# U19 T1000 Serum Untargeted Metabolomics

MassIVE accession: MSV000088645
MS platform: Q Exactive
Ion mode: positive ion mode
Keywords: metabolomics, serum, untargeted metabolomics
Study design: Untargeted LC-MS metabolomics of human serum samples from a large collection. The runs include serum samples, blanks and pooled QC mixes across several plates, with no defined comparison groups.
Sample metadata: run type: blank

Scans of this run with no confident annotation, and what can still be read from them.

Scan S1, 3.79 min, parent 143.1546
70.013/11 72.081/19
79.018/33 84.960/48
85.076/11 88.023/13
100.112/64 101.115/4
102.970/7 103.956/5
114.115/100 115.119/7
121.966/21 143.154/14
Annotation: Likely formula C8H18N2 ([M+H]+, ion C8H19N2+). Estimated probability 0.74.
Annotated peaks: 143.154 precursor; 100.112 C6H14N+ loss of C2H5N; 85.076 C4H9N2+ loss of C4H10; 72.081 C4H10N+ loss of C4H9N

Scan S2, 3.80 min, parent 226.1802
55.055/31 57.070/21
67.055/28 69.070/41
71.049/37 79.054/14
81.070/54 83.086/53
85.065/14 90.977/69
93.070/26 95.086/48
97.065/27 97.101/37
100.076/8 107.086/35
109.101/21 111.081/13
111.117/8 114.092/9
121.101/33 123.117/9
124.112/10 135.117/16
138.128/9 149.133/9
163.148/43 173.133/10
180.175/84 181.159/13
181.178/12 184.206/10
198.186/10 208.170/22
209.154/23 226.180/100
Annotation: Ion formula probably C13H24NO2+. Estimated probability 0.88.
Annotated peaks: 226.180 precursor; 209.154 C13H21O2+ loss of NH3; 208.170 C13H22NO+ loss of H2O; 198.186 C12H24NO+ loss of CO; 181.159 C12H21O+ loss of CH3NO; 180.175 C12H22N+ loss of CH2O2; 173.133 C13H17+ loss of 2 H2O + NH3; 163.148 C12H19+ loss of CH5NO2; 149.133 C11H17+ loss of C2H7NO2; 138.128 C9H16N+ loss of C4H8O2; 135.117 C10H15+ loss of C3H9NO2; 124.112 C8H14N+; 123.117 C9H15+; 121.101 C9H13+; 114.092 C6H12NO+; 111.117 C8H15+; 111.081 C7H11O+; 109.101 C8H13+; 107.086 C8H11+; 100.076 C5H10NO+; 97.101 C7H13+; 97.065 C6H9O+; 95.086 C7H11+; 93.070 C7H9+; 85.065 C5H9O+; 83.086 C6H11+; 81.070 C6H9+; 79.054 C6H7+; 71.049 C4H7O+; 69.070 C5H9+; 67.055 C5H7+; 57.070 C4H9+; 55.055 C4H7+

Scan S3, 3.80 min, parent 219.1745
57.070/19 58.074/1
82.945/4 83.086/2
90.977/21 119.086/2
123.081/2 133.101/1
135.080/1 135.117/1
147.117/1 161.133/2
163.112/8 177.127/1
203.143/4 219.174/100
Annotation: Likely formula C15H22O ([M+H]+, ion C15H23O+). Estimated probability 0.92.
Ranked candidates: 0.20 3,5-Di-tert-butylbenzaldehyde, CC(C)(C)c1cc(C=O)cc(C(C)(C)C)c1 as [M+H]+; 0.05 3,5-Di-tert-butyl-4-hydroxybenzyl alcohol, CC(C)(C)c1cc(CO)cc(C(C)(C)C)c1O as [M+H-H2O]+; 0.75 other
Annotated peaks: 219.174 precursor; 203.143 C14H19O+ loss of CH4; 177.127 C12H17O+ loss of C3H6; 163.112 C11H15O+ loss of C4H8; 161.133 C12H17+ loss of C3H6O; 147.117 C11H15+ loss of C4H8O; 135.117 C10H15+ loss of C5H8O; 135.080 C9H11O+ loss of C6H12; 133.101 C10H13+ loss of C5H10O; 123.081 C8H11O+ loss of C7H12; 119.086 C9H11+; 83.086 C6H11+; 57.070 C4H9+

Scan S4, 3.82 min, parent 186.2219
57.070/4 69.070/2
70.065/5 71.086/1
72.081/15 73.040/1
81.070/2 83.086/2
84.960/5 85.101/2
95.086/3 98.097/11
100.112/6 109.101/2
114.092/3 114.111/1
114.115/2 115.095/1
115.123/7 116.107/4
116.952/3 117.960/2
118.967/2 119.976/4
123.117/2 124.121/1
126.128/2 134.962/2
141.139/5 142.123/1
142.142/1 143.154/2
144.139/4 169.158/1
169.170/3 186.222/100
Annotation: Ion formula probably C12H28N+.

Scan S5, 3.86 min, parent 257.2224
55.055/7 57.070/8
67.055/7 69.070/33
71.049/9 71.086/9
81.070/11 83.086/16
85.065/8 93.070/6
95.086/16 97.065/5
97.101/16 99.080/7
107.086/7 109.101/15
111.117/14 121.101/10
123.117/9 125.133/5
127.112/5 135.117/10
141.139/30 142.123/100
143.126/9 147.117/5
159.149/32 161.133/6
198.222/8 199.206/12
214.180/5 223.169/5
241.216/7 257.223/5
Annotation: Likely formula C14H28N2O2 ([M+H]+, ion C14H29N2O2+). Estimated probability 0.78.
Ranked candidates for C14H28N2O2 [M+H]+: 0.41 N-[2-(hexanoylamino)ethyl]hexanamide, CCCCCC(=O)NCCNC(=O)CCCCC; 0.59 other
Annotated peaks: 257.223 precursor; 214.180 C12H24NO2+ loss of C2H5N; 199.206 C13H27O+ loss of CH2N2O; 198.222 C13H28N+ loss of CHNO2; 161.133 C12H17+ loss of C2H12N2O2; 159.149 C8H19N2O+ loss of C6H10O; 147.117 C11H15+; 142.123 C8H16NO+; 141.139 C8H17N2+; 135.117 C10H15+; 127.112 C8H15O+; 125.133 C9H17+; 123.117 C9H15+; 121.101 C9H13+; 111.117 C8H15+; 109.101 C8H13+; 107.086 C8H11+; 99.080 C6H11O+; 97.101 C7H13+; 97.065 C6H9O+; 95.086 C7H11+; 93.070 C7H9+; 85.065 C5H9O+; 83.086 C6H11+; 81.070 C6H9+; 71.086 C5H11+; 71.049 C4H7O+; 69.070 C5H9+; 67.055 C5H7+; 57.070 C4H9+; 55.055 C4H7+

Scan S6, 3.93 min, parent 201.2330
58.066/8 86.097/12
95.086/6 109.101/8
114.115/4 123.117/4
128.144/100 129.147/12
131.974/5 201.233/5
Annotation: Likely formula C12H28N2 ([M+H]+, ion C12H29N2+). Estimated probability 0.84.
Ranked candidates for C12H28N2 [M+H]+: 0.34 N,N,N',N'-tetraethylbutane-1,4-diamine, CCN(CC)CCCCN(CC)CC; 0.66 other
Annotated peaks: 201.233 precursor; 128.144 C8H18N+ loss of C4H11N; 109.101 C8H13+ loss of C4H16N2; 95.086 C7H11+; 86.097 C5H12N+; 58.066 C3H8N+

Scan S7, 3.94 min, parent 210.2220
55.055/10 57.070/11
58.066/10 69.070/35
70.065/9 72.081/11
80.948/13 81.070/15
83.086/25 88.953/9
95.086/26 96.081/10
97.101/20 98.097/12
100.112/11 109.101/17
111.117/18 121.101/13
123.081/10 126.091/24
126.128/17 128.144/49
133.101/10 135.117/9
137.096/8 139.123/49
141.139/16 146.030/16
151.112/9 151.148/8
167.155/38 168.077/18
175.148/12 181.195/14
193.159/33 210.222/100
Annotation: Ion formula probably C14H28N+. Another ion of the same compound would help confirm this. Estimated probability 0.72.
Annotated peaks: 210.222 precursor; 181.195 C13H25+ loss of CH3N; 151.148 C11H19+ loss of C3H9N; 128.144 C8H18N+ loss of C6H10; 126.128 C8H16N+ loss of C6H12; 111.117 C8H15+ loss of C6H13N; 109.101 C8H13+; 100.112 C6H14N+; 98.097 C6H12N+; 97.101 C7H13+; 96.081 C6H10N+; 95.086 C7H11+; 83.086 C6H11+; 81.070 C6H9+; 72.081 C4H10N+; 70.065 C4H8N+; 69.070 C5H9+; 58.066 C3H8N+; 57.070 C4H9+; 55.055 C4H7+

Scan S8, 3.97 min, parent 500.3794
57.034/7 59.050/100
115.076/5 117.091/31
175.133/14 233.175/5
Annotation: Likely PPG (8), CC(O)COC(C)COC(C)COC(C)COC(C)COC(C)COC(C)COC(C)CO (C24H50O9, [M+NH4]+). Class: Organooxygen compounds. Estimated probability 0.72.
Ranked candidates for C24H50O9 [M+NH4]+: 0.72 PPG (8), CC(O)COC(C)COC(C)COC(C)COC(C)COC(C)COC(C)COC(C)CO; 0.06 CC(O)COC(C)COC(C)COC(C)COCC(C)OCC(C)OCC(C)OCC(C)O; 0.22 other
Annotated peaks: 233.175 C12H25O4+; 175.133 C9H19O3+; 117.091 C6H13O2+; 115.076 C6H11O2+; 59.050 C3H7O+; 57.034 C3H5O+

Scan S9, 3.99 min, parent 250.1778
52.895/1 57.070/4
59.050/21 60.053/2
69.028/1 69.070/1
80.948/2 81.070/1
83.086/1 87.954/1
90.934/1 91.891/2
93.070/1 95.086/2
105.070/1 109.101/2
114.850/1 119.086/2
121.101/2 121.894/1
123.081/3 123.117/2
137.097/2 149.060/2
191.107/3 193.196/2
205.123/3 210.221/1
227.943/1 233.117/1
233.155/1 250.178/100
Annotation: Tentatively 13-aminotridec-8-enoic acid, NCCCCC=CCCCCCCC(=O)O or a related isomer (C13H25NO2, [M+Na]+). Another ion of the same compound would help confirm this. Estimated probability 0.62.
Annotated peaks: 250.178 precursor; 137.097 C9H13O+; 123.117 C9H15+; 123.081 C8H11O+; 121.101 C9H13+; 119.086 C9H11+; 109.101 C8H13+; 105.070 C8H9+; 95.086 C7H11+; 93.070 C7H9+; 83.086 C6H11+; 81.070 C6H9+; 69.070 C5H9+; 59.050 C3H7O+; 57.070 C4H9+

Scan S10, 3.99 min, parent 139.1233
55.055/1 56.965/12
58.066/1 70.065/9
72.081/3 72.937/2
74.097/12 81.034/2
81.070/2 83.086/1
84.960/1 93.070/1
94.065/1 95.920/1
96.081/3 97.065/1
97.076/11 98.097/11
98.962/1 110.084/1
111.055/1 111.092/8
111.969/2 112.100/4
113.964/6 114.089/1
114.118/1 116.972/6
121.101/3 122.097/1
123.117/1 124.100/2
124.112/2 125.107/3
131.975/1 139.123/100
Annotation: Ion formula probably C8H15N2+. The call may need more than this one scan. Estimated probability 0.83.
Annotated peaks: 139.123 precursor; 125.107 C7H13N2+ loss of CH2; 122.097 C8H12N+ loss of NH3; 111.092 C6H11N2+ loss of C2H4; 98.097 C6H12N+ loss of C2H3N; 97.076 C5H9N2+ loss of C3H6; 96.081 C6H10N+ loss of C2H5N; 94.065 C6H8N+ loss of C2H7N; 93.070 C7H9+ loss of CH6N2; 83.086 C6H11+ loss of C2H4N2; 81.070 C6H9+ loss of C2H6N2; 74.097 C4H12N+ loss of C4H3N; 72.081 C4H10N+ loss of C4H5N; 70.065 C4H8N+ loss of C4H7N; 58.066 C3H8N+ loss of C5H7N; 55.055 C4H7+ loss of C4H8N2

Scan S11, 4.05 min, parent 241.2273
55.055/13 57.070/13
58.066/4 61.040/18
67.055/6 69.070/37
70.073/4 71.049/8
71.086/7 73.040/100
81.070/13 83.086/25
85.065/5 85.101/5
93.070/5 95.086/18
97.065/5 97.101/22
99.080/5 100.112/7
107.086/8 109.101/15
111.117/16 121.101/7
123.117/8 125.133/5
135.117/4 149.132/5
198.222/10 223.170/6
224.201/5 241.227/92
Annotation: Likely formula C14H28N2O ([M+H]+, ion C14H29N2O+). Estimated probability 0.84.
Ranked candidates for C14H28N2O [M+H]+: 0.08 5,5-dipentyl-1,3-diazinan-2-one, CCCCCC1(CCCCC)CNC(=O)NC1; 0.08 4-undecylimidazolidin-2-one, CCCCCCCCCCCC1CNC(=O)N1; 0.84 other
Annotated peaks: 241.227 precursor; 224.201 C14H26NO+ loss of NH3; 198.222 C13H28N+ loss of HNCO; 149.132 C11H17+ loss of C3H12N2O; 125.133 C9H17+; 123.117 C9H15+; 121.101 C9H13+; 111.117 C8H15+; 109.101 C8H13+; 107.086 C8H11+; 100.112 C6H14N+; 99.080 C6H11O+; 97.101 C7H13+; 97.065 C6H9O+; 95.086 C7H11+; 93.070 C7H9+; 85.101 C6H13+; 85.065 C5H9O+; 83.086 C6H11+; 81.070 C6H9+; 73.040 C2H5N2O+; 71.086 C5H11+; 71.049 C4H7O+; 69.070 C5H9+; 67.055 C5H7+; 58.066 C3H8N+; 57.070 C4H9+; 55.055 C4H7+

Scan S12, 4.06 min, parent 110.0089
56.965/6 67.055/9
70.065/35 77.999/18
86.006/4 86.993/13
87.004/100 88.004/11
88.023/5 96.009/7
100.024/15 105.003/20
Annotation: Likely magnesium adduct ion: MgC3H4NO2+. Estimated probability 0.94.

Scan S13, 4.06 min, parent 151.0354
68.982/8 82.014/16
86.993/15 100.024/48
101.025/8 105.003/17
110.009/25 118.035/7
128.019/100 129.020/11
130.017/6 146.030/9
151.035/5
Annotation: Likely magnesium adduct ion: MgC5H7N2O2+. Estimated probability 0.79.

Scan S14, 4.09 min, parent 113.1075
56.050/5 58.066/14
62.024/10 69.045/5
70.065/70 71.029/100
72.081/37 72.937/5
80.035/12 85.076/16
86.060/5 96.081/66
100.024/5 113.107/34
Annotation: Composition C6H13N2+; not identified further. Estimated probability 1.00.
Annotated peaks: 113.107 precursor; 96.081 C6H10N+ loss of NH3; 85.076 C4H9N2+ loss of C2H4; 72.081 C4H10N+ loss of C2H3N; 70.065 C4H8N+ loss of C2H5N; 69.045 C3H5N2+ loss of C3H8; 58.066 C3H8N+ loss of C3H5N; 56.050 C3H6N+ loss of C3H7N

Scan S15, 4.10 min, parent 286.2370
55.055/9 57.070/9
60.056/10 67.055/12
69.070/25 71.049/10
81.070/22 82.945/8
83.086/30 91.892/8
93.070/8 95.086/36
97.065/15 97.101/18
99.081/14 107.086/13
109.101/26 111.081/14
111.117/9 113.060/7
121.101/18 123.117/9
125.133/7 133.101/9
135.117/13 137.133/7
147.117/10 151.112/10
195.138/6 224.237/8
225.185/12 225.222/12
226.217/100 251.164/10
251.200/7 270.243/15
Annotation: Ion formula probably C16H32NO3+. This scan alone may not settle the call. Estimated probability 0.75.
Annotated peaks: 251.200 C16H27O2+ loss of H2O + NH3; 226.217 C14H28NO+ loss of C2H4O2; 225.222 C15H29O+ loss of CH3NO2; 225.185 C14H25O2+ loss of C2H7NO; 224.237 C15H30N+ loss of CH2O3; 151.112 C10H15O+; 147.117 C11H15+; 137.133 C10H17+; 135.117 C10H15+; 133.101 C10H13+; 125.133 C9H17+; 123.117 C9H15+; 121.101 C9H13+; 113.060 C6H9O2+; 111.117 C8H15+; 111.081 C7H11O+; 109.101 C8H13+; 107.086 C8H11+; 99.081 C6H11O+; 97.101 C7H13+; 97.065 C6H9O+; 95.086 C7H11+; 93.070 C7H9+; 83.086 C6H11+; 81.070 C6H9+; 71.049 C4H7O+; 69.070 C5H9+; 67.055 C5H7+; 57.070 C4H9+; 55.055 C4H7+

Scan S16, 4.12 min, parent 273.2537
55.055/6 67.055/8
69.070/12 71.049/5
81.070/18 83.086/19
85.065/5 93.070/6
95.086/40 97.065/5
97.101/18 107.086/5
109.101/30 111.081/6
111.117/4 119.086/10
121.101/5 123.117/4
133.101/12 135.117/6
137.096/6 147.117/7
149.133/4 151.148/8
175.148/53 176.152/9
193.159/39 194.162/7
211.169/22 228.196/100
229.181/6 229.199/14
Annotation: Ion formula probably C15H33N2O2+. The call may need more than this one scan. Estimated probability 0.75.
Annotated peaks: 228.196 C13H26NO2+ loss of C2H7N; 149.133 C11H17+; 147.117 C11H15+; 137.096 C9H13O+; 135.117 C10H15+; 133.101 C10H13+; 123.117 C9H15+; 121.101 C9H13+; 119.086 C9H11+; 111.117 C8H15+; 111.081 C7H11O+; 109.101 C8H13+; 107.086 C8H11+; 97.101 C7H13+; 97.065 C6H9O+; 95.086 C7H11+; 93.070 C7H9+; 85.065 C5H9O+; 83.086 C6H11+; 81.070 C6H9+; 71.049 C4H7O+; 69.070 C5H9+; 67.055 C5H7+; 55.055 C4H7+
